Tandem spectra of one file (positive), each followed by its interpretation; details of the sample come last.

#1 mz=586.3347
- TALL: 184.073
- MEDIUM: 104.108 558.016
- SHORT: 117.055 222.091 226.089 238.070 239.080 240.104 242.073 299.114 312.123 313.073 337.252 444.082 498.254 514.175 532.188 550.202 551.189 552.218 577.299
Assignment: Best ion formula, uncertain: C26H53NO11P+. This ion alone may not settle the call. Estimated probability 0.81. Observed at 3.9 min.

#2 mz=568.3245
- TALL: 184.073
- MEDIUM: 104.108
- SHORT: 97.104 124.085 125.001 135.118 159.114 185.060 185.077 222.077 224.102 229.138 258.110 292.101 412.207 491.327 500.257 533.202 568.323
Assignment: Assigned ions: 184.073 C5H15NO4P+, 104.108 C5H14NO+. Tentatively the lipid PC 18:1;O2 (C26H50NO10P, [M+H]+). Estimated probability 0.86. Observed at 3.9 min.

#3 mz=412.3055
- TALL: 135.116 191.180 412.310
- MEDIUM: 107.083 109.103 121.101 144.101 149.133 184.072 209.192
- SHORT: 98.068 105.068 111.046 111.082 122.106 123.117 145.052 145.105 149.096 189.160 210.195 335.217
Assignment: By mass alone: 149.133 C11H17+, 135.116 C10H15+, 121.101 C9H13+. Observed at 5.2 min.

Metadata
Study organism: Chordata
Mass spectrometer: maXis
Extract: methanol (100%)
Health: no disease reported
Material: feces (bile acid extract)
Method: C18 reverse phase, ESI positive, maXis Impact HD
Animal group: birds
Data set: TEST Bile Acids
MassIVE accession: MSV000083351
